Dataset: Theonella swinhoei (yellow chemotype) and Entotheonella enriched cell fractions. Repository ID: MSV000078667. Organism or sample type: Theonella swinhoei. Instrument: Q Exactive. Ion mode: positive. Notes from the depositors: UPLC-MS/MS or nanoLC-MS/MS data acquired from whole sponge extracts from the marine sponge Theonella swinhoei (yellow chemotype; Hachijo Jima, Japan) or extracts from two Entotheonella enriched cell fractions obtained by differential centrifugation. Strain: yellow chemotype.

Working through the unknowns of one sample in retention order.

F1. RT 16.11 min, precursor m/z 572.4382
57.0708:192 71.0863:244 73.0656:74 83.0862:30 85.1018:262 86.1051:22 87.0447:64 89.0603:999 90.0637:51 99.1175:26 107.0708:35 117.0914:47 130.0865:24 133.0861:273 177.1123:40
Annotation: [M+NH4]+ of C28H58O10; a weak lead is CCCCCCCCCCOCCOCCOCCOCCOCCOCCOCCOCCOCCO or something close to it. Likely class: Organooxygen compounds.
Peak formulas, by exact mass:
m/z 57.0708 C4H9+
m/z 71.0863 C5H11+
m/z 73.0656 C4H9O+
m/z 85.1018 C6H13+
m/z 87.0447 C4H7O2+
m/z 89.0603 C4H9O2+
m/z 117.0914 C6H13O2+
Candidates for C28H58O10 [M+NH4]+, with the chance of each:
CCCCCCCCCCOCCOCCOCCOCCOCCOCCOCCOCCOCCO: 0.53
CC(C)CCCCCCCOCCOCCOCCOCCOCCOCCOCCOCCOCCO: 0.04
something else: 0.43

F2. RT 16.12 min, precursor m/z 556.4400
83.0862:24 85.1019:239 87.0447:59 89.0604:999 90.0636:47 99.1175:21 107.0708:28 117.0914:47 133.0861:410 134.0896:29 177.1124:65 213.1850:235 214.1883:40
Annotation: [M+NH4]+ of C28H58O9; a weak lead is Octaethylene glycol monododecyl ether, CCCCCCCCCCCCOCCOCCOCCOCCOCCOCCOCCOCCO or something close to it. Likely class: Organooxygen compounds.
Peak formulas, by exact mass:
m/z 85.1019 C6H13+
m/z 87.0447 C4H7O2+
m/z 89.0604 C4H9O2+
m/z 117.0914 C6H13O2+
m/z 177.1124 C8H17O4+
m/z 213.1850 C13H25O2+
Candidates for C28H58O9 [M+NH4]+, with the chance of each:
Octaethylene glycol monododecyl ether, CCCCCCCCCCCCOCCOCCOCCOCCOCCOCCOCCOCCO: 0.55
something else: 0.45

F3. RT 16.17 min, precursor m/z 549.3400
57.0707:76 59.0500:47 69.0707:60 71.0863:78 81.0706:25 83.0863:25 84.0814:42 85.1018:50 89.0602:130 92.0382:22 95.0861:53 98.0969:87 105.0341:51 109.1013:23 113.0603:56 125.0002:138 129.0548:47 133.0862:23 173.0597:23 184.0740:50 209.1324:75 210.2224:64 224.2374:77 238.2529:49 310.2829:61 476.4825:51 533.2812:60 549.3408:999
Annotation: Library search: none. Formula: undetermined. Fragments with one fitting formula: 113.0603 C6H9O2+, 109.1013 C8H13+, 98.0969 C6H12N+, 95.0861 C7H11+, 89.0602 C4H9O2+, 85.1018 C6H13+, 84.0814 C5H10N+, 83.0863 C6H11+, 81.0706 C6H9+, 71.0863 C5H11+, 69.0707 C5H9+, 59.0500 C3H7O+, 57.0707 C4H9+. Often a marker: 89.0602 (polyethylene glycol unit), 84.0814 (lysine or pipecolate immonium); isomers are possible.

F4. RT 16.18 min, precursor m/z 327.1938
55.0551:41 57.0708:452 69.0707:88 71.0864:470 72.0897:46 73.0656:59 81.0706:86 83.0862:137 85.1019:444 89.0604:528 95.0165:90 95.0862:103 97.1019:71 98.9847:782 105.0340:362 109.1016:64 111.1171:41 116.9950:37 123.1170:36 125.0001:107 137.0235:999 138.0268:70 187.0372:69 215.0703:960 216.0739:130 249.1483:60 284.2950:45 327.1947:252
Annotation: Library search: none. Formula: undetermined. Fragments with one fitting formula: 109.1016 C8H13+, 97.1019 C7H13+, 95.0862 C7H11+, 89.0604 C4H9O2+, 85.1019 C6H13+, 83.0862 C6H11+, 81.0706 C6H9+, 73.0656 C4H9O+, 71.0864 C5H11+, 69.0707 C5H9+, 57.0708 C4H9+. Often a marker: 89.0604 (polyethylene glycol unit); isomers are possible.

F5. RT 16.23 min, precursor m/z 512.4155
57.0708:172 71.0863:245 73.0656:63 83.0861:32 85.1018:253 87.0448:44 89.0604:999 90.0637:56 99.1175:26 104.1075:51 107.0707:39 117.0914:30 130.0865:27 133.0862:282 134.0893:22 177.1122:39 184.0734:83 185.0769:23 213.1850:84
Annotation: [M+NH4]+ of C26H54O8; a weak lead is Dodecylheptaglycol, CCCCCCCCCCCCOCCOCCOCCOCCOCCOCCOCCO or something close to it. Likely class: Organooxygen compounds.
Peak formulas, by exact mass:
m/z 57.0708 C4H9+
m/z 71.0863 C5H11+
m/z 73.0656 C4H9O+
m/z 85.1018 C6H13+
m/z 87.0448 C4H7O2+
m/z 89.0604 C4H9O2+
m/z 213.1850 C13H25O2+
Candidates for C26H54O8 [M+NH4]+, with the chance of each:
Dodecylheptaglycol, CCCCCCCCCCCCOCCOCCOCCOCCOCCOCCOCCO: 0.32
something else: 0.68

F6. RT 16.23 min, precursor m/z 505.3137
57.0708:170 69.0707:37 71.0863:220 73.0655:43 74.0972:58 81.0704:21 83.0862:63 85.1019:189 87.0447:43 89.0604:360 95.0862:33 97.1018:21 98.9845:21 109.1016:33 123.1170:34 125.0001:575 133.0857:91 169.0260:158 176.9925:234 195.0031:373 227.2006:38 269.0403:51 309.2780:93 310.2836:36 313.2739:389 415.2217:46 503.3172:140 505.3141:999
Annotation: [M+K]+ of C24H50O8; a weak lead is CCCCCCCCCCOCCOCCOCCOCCOCCOCCOCCO or something close to it. Likely class: Organooxygen compounds. Another ion of the same compound would help confirm this.
Peak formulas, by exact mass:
m/z 57.0708 C4H9+
m/z 69.0707 C5H9+
m/z 71.0863 C5H11+
m/z 73.0655 C4H9O+
m/z 83.0862 C6H11+
m/z 85.1019 C6H13+
m/z 87.0447 C4H7O2+
m/z 89.0604 C4H9O2+
m/z 95.0862 C7H11+
m/z 109.1016 C8H13+
m/z 123.1170 C9H15+
m/z 125.0001 C4H6KO2+
m/z 169.0260 C6H10KO3+
m/z 227.2006 C14H27O2+
m/z 313.2739 C19H37O3+
m/z 505.3141 precursor

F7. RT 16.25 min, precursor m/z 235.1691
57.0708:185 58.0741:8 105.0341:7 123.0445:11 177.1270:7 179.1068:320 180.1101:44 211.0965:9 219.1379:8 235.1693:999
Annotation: [M+H]+ of C15H22O2, probably 3,5-Ditert-butyl-4-hydroxybenzaldehyde, CC(C)(C)c1cc(C=O)cc(C(C)(C)C)c1O.
Peak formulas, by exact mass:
m/z 57.0708 C4H9+ (*C(C)(C)C)
m/z 179.1068 C11H15O2+ (*c1cc(C=O)cc(C(C)(C)C)c1O)
m/z 235.1693 precursor
Candidates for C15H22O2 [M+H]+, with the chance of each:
3,5-Ditert-butyl-4-hydroxybenzaldehyde, CC(C)(C)c1cc(C=O)cc(C(C)(C)C)c1O: 0.88
3,5-Di-tert-butylsalicylaldehyde, CC(C)(C)c1cc(C=O)c(O)c(C(C)(C)C)c1: 0.06
something else: 0.06

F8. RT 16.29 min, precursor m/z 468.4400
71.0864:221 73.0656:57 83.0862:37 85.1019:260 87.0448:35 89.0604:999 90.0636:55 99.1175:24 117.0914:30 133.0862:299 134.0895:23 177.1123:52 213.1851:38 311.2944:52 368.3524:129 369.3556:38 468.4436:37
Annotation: Best ion formula, uncertain: C29H58NO3+.
Peak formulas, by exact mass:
m/z 71.0864 C5H11+
m/z 73.0656 C4H9O+
m/z 85.1019 C6H13+
m/z 311.2944 C20H39O2+
m/z 368.3524 C23H46NO2+
m/z 468.4436 precursor

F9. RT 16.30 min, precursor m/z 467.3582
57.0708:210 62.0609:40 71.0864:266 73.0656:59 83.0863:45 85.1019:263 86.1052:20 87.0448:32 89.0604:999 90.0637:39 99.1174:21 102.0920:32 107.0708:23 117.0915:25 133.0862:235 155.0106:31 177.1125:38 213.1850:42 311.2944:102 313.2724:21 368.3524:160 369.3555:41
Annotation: [M+H]+ of C24H50O8; a weak lead is CCCCCCCCCCOCCOCCOCCOCCOCCOCCOCCO or something close to it. Likely class: Organooxygen compounds.
Peak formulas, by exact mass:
m/z 57.0708 C4H9+
m/z 71.0864 C5H11+
m/z 73.0656 C4H9O+
m/z 83.0863 C6H11+
m/z 85.1019 C6H13+
m/z 89.0604 C4H9O2+
m/z 213.1850 C13H25O2+
Candidates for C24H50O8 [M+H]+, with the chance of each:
CCCCCCCCCCOCCOCCOCCOCCOCCOCCOCCO: 0.54
something else: 0.46

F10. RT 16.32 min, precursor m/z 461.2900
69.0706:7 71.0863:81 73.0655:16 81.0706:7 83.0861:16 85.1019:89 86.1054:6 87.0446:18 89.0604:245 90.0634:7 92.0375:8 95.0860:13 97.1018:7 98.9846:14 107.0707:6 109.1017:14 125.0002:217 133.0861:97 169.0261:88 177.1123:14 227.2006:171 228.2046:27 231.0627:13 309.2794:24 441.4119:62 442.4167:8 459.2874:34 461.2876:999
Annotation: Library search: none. Formula: undetermined. Fragments with one fitting formula: 109.1017 C8H13+, 95.0860 C7H11+, 89.0604 C4H9O2+, 87.0446 C4H7O2+, 85.1019 C6H13+, 83.0861 C6H11+, 73.0655 C4H9O+, 71.0863 C5H11+. Often a marker: 89.0604 (polyethylene glycol unit); isomers are possible.

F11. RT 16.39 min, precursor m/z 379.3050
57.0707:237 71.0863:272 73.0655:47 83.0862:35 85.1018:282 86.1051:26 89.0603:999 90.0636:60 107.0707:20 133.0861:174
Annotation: [M+H]+ of C20H42O6; a weak lead is 2-[2-[2-[2-(2-decoxyethoxy)ethoxy]ethoxy]ethoxy]ethanol, CCCCCCCCCCOCCOCCOCCOCCOCCO or something close to it. Likely class: Organooxygen compounds.
Peak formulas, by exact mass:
m/z 57.0707 C4H9+
m/z 71.0863 C5H11+
m/z 73.0655 C4H9O+
m/z 85.1018 C6H13+
m/z 89.0603 C4H9O2+
Candidates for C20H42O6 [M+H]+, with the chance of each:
2-[2-[2-[2-(2-decoxyethoxy)ethoxy]ethoxy]ethoxy]ethanol, CCCCCCCCCCOCCOCCOCCOCCOCCO: 0.63
CCCCCCC(C)CCOCCOCCOCCOCCOCCO: 0.03
something else: 0.34

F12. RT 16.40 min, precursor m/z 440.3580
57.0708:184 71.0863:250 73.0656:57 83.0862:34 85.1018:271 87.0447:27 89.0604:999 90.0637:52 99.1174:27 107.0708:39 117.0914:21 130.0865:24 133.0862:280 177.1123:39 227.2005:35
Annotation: Ion C22H50NO7+, likely [M+NH4]+ of C22H46O7; structure open.
Peak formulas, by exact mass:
m/z 57.0708 C4H9+
m/z 71.0863 C5H11+
m/z 73.0656 C4H9O+
m/z 85.1018 C6H13+
m/z 89.0604 C4H9O2+
Candidates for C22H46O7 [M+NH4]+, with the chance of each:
CCCCCCCCCCOCCOCCOCCOCCOCCOCCO: 0.46
CC(C)CCCCCCCOCCOCCOCCOCCOCCOCCO: 0.08
CCCCCCCC(C)COCCOCCOCCOCCOCCOCCO: 0.03
something else: 0.43

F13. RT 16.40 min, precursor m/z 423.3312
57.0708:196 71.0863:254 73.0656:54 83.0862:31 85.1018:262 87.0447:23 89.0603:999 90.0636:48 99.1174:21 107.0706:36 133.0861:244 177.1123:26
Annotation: [M+H]+ of C22H46O7; a weak lead is CCCCCCCCCCOCCOCCOCCOCCOCCOCCO or something close to it. Likely class: Organooxygen compounds.
Peak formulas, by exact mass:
m/z 57.0708 C4H9+
m/z 71.0863 C5H11+
m/z 73.0656 C4H9O+
m/z 85.1018 C6H13+
m/z 89.0603 C4H9O2+
Candidates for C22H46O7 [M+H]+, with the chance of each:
CCCCCCCCCCOCCOCCOCCOCCOCCOCCO: 0.60
something else: 0.40

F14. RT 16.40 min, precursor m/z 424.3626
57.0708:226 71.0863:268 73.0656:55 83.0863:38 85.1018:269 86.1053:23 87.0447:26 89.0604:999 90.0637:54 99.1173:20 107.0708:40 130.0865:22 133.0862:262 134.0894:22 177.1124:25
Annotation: [M+NH4]+ of C22H46O6; a weak lead is Laureth-5, CCCCCCCCCCCCOCCOCCOCCOCCOCCO or something close to it. Likely class: Organooxygen compounds.
Peak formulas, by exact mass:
m/z 57.0708 C4H9+
m/z 71.0863 C5H11+
m/z 73.0656 C4H9O+
m/z 85.1018 C6H13+
Candidates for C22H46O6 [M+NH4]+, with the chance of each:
Laureth-5, CCCCCCCCCCCCOCCOCCOCCOCCOCCO: 0.68
CCCCCC(C)CCCCCOCCOCCOCCOCCOCCO: 0.07
CCCCCCCCC(C)CCOCCOCCOCCOCCOCCO: 0.06
CCCCCCC(C)CCCCOCCOCCOCCOCCOCCO: 0.03
something else: 0.16

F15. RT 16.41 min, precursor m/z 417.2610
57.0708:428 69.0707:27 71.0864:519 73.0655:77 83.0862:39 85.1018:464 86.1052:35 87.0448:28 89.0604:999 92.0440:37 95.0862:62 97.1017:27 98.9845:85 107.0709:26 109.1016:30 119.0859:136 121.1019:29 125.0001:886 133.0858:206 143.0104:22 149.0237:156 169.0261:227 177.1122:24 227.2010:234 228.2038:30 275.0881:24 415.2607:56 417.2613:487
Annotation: Best ion formula, uncertain: C20H42KO6+. Another ion of the same compound would help confirm this.
Peak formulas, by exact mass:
m/z 57.0708 C4H9+
m/z 71.0864 C5H11+
m/z 73.0655 C4H9O+
m/z 85.1018 C6H13+
m/z 89.0604 C4H9O2+
m/z 95.0862 C7H11+
m/z 98.9845 C2H4KO2+
m/z 119.0859 C9H11+
m/z 125.0001 C4H6KO2+
m/z 169.0261 C6H10KO3+
m/z 227.2010 C14H27O2+
m/z 417.2613 precursor

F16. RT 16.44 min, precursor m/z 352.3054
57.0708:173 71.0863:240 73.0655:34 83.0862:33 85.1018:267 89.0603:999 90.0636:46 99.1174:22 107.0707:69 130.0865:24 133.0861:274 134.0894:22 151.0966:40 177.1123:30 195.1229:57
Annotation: [M+NH4]+ of C18H38O5; a weak lead is 2-[2-[2-(2-decoxyethoxy)ethoxy]ethoxy]ethanol, CCCCCCCCCCOCCOCCOCCOCCO or something close to it. Likely class: Organooxygen compounds.
Peak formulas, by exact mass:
m/z 57.0708 C4H9+
m/z 71.0863 C5H11+
m/z 85.1018 C6H13+
m/z 107.0707 C4H11O3+
m/z 195.1229 C8H19O5+
Candidates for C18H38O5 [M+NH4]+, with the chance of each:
2-[2-[2-(2-decoxyethoxy)ethoxy]ethoxy]ethanol, CCCCCCCCCCOCCOCCOCCOCCO: 0.47
2-[2-[2-[2-(8-methylnonoxy)ethoxy]ethoxy]ethoxy]ethanol, CC(C)CCCCCCCOCCOCCOCCOCCO: 0.08
something else: 0.45

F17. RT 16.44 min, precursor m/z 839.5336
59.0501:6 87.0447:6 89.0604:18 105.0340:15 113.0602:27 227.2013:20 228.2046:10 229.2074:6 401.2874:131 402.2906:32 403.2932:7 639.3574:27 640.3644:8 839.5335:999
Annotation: [M+Na]+ of C40H80O16; probably CCCCCCCCCCCC(=O)OCCOCCOCCOCCOCCOCCOCCOCCOCCOCCOCCOCCOCCOCCO or a near isomer. Likely class: Fatty Acyls. Another ion of the same compound would help confirm this.
Peak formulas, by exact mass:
m/z 59.0501 C3H7O+
m/z 87.0447 C4H7O2+
m/z 89.0604 C4H9O2+
m/z 105.0340 C7H5O+
m/z 113.0602 C6H9O2+
m/z 227.2013 C14H27O2+
m/z 639.3574 C28H56NaO14+
m/z 839.5335 precursor

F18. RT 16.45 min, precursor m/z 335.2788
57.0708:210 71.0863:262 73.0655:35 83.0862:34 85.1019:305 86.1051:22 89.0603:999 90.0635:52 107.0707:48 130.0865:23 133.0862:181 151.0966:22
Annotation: [M+H]+ of C18H38O5; a weak lead is 2-[2-[2-(2-decoxyethoxy)ethoxy]ethoxy]ethanol, CCCCCCCCCCOCCOCCOCCOCCO or something close to it. Likely class: Organooxygen compounds.
Peak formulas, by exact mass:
m/z 57.0708 C4H9+
m/z 71.0863 C5H11+
m/z 85.1019 C6H13+
m/z 107.0707 C4H11O3+
Candidates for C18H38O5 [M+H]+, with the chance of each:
2-[2-[2-(2-decoxyethoxy)ethoxy]ethoxy]ethanol, CCCCCCCCCCOCCOCCOCCOCCO: 0.55
something else: 0.45

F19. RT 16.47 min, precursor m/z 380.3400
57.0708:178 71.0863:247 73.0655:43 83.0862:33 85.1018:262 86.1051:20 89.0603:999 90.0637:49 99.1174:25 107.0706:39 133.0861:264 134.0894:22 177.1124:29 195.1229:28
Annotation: [M+NH4]+ of C20H42O5; a weak lead is 3,6,9,12-Tetraoxatetracosan-1-ol, CCCCCCCCCCCCOCCOCCOCCOCCO or something close to it. Likely class: Organooxygen compounds.
Peak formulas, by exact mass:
m/z 57.0708 C4H9+
m/z 71.0863 C5H11+
m/z 73.0655 C4H9O+
m/z 85.1018 C6H13+
Candidates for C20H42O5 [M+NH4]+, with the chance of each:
3,6,9,12-Tetraoxatetracosan-1-ol, CCCCCCCCCCCCOCCOCCOCCOCCO: 0.60
2-[2-[2-[2-(5-methylundecoxy)ethoxy]ethoxy]ethoxy]ethanol, CCCCCCC(C)CCCCOCCOCCOCCOCCO: 0.05
something else: 0.35
